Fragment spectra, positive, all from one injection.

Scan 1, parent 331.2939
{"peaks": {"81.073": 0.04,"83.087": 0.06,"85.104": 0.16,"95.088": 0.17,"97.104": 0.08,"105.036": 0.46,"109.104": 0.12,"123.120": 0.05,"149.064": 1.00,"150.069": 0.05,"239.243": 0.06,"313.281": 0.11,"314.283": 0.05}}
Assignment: Losses from the precursor: H2O to 313.281. Fragments with one fitting formula: 95.088 C7H11+, 83.087 C6H11+. Elutes at 472 s.

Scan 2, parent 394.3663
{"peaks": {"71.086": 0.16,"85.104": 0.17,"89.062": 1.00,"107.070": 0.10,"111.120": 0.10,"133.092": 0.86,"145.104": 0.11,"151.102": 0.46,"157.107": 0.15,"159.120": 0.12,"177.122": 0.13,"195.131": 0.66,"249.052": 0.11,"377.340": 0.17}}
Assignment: Losses from the precursor: NH3 to 377.340. Fragments with one fitting formula: 107.070 C4H11O3+, 89.062 C4H9O2+, 71.086 C5H11+. Commonly read as 89.062 (polyethylene glycol unit), though other structures fit. Elutes at 451 s.

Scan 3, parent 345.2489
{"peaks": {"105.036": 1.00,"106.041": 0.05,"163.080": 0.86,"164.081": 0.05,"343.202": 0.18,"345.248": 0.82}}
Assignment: Best ion formula, uncertain: C22H33O3+. A better scan would help confirm this. Elutes at 481 s.

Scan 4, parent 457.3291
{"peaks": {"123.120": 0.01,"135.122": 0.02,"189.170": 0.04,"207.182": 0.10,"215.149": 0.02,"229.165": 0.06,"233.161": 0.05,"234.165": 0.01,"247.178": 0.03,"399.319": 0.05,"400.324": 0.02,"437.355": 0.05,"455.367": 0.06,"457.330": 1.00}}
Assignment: No annotation. Elutes at 456 s.

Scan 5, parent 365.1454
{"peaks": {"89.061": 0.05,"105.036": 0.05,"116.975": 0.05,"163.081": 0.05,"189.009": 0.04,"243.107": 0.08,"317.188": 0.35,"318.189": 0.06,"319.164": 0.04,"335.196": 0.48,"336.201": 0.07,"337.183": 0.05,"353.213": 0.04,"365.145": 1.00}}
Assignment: Fragments with one fitting formula: 89.061 C4H9O2+. Elutes at 463 s.

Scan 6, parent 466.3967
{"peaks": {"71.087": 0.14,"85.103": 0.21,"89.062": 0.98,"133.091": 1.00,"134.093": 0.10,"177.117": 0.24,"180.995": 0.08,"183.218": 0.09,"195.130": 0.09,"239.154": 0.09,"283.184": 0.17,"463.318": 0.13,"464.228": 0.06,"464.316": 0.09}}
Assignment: Fragments with one fitting formula: 85.103 C6H13+, 71.087 C5H11+. Elutes at 459 s.

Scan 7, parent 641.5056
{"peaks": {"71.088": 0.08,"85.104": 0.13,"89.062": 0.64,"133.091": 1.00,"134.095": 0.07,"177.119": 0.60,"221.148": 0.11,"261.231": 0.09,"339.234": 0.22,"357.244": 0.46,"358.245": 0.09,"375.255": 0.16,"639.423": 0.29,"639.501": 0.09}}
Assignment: No annotation. Elutes at 437 s.

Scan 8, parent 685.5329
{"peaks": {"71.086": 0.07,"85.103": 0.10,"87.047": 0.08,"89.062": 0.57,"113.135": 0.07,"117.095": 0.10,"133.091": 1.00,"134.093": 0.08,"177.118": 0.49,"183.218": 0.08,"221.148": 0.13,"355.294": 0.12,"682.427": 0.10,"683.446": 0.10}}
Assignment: Fragments with one fitting formula: 85.103 C6H13+, 71.086 C5H11+. Elutes at 440 s.

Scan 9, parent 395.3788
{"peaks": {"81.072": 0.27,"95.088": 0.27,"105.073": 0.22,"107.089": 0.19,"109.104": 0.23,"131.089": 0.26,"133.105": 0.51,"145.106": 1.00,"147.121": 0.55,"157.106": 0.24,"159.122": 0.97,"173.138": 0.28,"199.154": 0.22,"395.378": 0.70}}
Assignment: Fragments with one fitting formula: 81.072 C6H9+. Elutes at 468 s.

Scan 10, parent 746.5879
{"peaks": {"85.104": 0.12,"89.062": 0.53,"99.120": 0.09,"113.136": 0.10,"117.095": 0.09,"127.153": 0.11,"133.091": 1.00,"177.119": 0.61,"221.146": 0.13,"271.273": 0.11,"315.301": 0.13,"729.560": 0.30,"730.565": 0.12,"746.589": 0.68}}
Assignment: Losses from the precursor: NH3 to 729.560. Elutes at 437 s.

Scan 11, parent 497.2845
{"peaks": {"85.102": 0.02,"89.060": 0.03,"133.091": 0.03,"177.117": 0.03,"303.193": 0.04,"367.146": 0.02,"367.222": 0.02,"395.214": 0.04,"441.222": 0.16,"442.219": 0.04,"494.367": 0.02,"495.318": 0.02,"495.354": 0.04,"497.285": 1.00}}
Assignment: Losses from the precursor: C4H8 to 441.222. Fragments with one fitting formula: 89.060 C4H9O2+, 85.102 C6H13+. Commonly read as 89.060 (polyethylene glycol unit), though other structures fit. Elutes at 465 s.

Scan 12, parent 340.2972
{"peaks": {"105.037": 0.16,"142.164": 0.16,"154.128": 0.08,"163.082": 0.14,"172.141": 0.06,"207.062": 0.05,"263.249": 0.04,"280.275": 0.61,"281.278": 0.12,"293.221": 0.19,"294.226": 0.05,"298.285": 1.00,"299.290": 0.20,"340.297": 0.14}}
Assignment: Ranked ion formulas (unconfirmed): C19H38N3O2+, score 0.40. Losses from the precursor: C2H2O to 298.285, C2H4O2 to 280.275. Elutes at 450 s.

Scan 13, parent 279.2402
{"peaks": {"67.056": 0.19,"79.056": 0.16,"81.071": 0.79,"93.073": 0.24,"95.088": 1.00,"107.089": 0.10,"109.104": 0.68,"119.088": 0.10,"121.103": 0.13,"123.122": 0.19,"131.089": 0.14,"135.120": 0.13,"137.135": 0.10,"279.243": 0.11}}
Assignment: Fragments with one fitting formula: 79.056 C6H7+, 67.056 C5H7+. Elutes at 461 s.

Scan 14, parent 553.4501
{"peaks": {"71.087": [0.14, "C5H11+"],"85.104": 0.13,"89.062": 0.77,"104.109": 0.10,"133.090": 1.00,"134.093": 0.08,"177.119": 0.39,"184.081": [0.37, "C5H14NO6+"],"185.082": 0.07,"221.146": 0.09,"327.217": [0.08, "C13H31N2O7+"],"371.242": [0.08, "C15H35N2O8+"],"550.405": 0.10,"551.373": 0.33}}
Assignment: Best ion formula, uncertain: C28H61N2O8+. This ion alone may not settle the call. Elutes at 438 s.

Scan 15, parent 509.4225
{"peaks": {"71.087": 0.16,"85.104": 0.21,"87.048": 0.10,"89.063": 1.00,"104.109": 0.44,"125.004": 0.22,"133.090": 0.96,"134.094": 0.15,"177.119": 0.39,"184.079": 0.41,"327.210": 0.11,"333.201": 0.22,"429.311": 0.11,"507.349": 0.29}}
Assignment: Fragments with one fitting formula: 104.109 C5H14NO+, 71.087 C5H11+. Commonly read as 104.109 (choline), though other structures fit. Elutes at 440 s.

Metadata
Organism: Homo sapiens
Acquired on: maXis
Preparation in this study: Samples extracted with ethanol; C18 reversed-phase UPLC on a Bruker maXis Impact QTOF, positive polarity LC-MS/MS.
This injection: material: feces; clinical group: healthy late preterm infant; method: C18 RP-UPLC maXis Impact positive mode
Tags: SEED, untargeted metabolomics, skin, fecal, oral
